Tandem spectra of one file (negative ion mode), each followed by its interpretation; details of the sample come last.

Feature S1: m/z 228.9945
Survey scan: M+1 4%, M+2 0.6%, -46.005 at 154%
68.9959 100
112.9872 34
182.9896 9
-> The ion is C4H3F6O4-. tR 28.5 min. Energy setting: 53.

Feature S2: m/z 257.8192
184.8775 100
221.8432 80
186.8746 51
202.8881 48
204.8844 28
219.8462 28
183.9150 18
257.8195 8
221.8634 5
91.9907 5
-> Reads as inorganic or metal-containing ion. tR 28.5 min. Energy setting: 53.

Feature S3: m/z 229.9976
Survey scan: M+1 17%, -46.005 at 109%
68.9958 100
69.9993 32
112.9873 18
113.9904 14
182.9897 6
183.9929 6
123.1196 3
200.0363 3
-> The ion is C4H3F6O4-. Class: Organooxygen compounds. The selected precursor is its M+1 isotope peak. tR 28.6 min. Energy setting: 53.

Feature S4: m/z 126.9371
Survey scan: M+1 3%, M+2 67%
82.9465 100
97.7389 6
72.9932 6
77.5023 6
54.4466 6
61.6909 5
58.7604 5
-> Reads as inorganic or metal-containing ion. A better scan would help confirm this. tR 28.6 min. Energy setting: 53.

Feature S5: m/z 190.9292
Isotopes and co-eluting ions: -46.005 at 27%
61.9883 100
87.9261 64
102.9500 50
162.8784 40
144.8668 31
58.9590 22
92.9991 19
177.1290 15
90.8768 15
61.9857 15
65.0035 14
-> Reads as inorganic or metal-containing ion. tR 28.6 min. Energy setting: 53.

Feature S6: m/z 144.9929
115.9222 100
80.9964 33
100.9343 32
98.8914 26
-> Reads as inorganic or metal-containing ion. tR 28.6 min. Energy setting: 53.

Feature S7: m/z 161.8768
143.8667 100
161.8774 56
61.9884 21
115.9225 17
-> Reads as inorganic or metal-containing ion. tR 28.6 min. Energy setting: 53.

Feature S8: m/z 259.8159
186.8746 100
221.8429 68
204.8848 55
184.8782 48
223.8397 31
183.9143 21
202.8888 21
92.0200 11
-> Reads as inorganic or metal-containing ion. tR 28.7 min. Energy setting: 53.

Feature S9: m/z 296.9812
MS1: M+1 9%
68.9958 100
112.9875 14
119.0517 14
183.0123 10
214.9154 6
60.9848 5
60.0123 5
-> Tentative composition C5H4F6NaO6-. This ion alone may not settle the call. tR 28.7 min. Energy setting: 53.

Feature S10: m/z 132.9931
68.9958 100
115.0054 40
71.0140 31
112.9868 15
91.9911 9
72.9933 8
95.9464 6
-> Low-mass fragments fit 71.0140 C3H3O2-. No confident formula. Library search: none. The spectrum may be mixed. tR 28.7 min. Energy setting: 53.

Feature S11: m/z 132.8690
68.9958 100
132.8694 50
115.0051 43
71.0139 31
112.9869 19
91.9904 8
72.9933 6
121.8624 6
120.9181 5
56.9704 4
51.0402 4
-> No confident formula. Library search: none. The spectrum may be mixed. tR 28.8 min. Energy setting: 53.

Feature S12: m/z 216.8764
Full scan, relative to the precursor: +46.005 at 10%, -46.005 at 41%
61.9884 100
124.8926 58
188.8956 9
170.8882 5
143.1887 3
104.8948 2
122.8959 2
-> Reads as inorganic or metal-containing ion. tR 28.8 min. Energy setting: 53.

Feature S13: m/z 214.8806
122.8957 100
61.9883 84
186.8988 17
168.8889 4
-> Reads as inorganic or metal-containing ion. tR 28.8 min. Energy setting: 53.

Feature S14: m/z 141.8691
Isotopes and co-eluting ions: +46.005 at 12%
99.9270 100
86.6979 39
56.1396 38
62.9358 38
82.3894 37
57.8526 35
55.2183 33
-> Reads as inorganic or metal-containing ion. A better scan would help confirm this. tR 28.8 min. Energy setting: 53.

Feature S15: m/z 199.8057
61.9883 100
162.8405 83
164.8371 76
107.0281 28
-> Reads as inorganic or metal-containing ion. tR 28.8 min. Energy setting: 53.

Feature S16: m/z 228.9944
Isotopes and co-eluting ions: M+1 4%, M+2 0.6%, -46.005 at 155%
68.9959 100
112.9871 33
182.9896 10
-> The ion is C4H3F6O4-. Class: Organooxygen compounds. tR 28.9 min. Energy setting: 53.

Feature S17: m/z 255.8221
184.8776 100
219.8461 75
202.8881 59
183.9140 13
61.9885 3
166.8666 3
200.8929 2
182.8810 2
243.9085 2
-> Reads as inorganic or metal-containing ion. tR 28.9 min. Energy setting: 53.

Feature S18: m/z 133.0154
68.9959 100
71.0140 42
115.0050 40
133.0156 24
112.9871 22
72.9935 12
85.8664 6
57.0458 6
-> Tentative composition C5HN4O-. A better scan would help confirm this. The spectrum may be mixed. tR 28.9 min. Energy setting: 53.

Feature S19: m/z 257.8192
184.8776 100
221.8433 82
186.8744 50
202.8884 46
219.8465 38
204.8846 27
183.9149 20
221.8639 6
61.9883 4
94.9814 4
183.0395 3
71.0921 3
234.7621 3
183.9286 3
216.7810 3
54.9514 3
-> Reads as inorganic or metal-containing ion. tR 28.9 min. Energy setting: 53.

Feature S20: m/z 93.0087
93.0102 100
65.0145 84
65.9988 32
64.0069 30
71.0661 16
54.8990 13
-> Losses from the precursor: HCN to 65.9988, CO to 65.0145. No confident formula. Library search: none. tR 29.0 min. Energy setting: 53.

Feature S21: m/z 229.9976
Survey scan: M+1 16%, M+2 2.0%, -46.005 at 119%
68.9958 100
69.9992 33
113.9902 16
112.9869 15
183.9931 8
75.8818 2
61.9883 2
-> Tentative composition C4H3F6O4-. The selected precursor is its M+1 isotope peak. tR 29.0 min. Energy setting: 53.

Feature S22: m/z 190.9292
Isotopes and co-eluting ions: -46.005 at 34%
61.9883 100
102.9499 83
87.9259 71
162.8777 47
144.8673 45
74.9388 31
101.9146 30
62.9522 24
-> Reads as inorganic or metal-containing ion. tR 29.0 min. Energy setting: 53.

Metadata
Mass spectrometer: Thermo Q Exactive Orbitrap
Run type: pooled QC
Run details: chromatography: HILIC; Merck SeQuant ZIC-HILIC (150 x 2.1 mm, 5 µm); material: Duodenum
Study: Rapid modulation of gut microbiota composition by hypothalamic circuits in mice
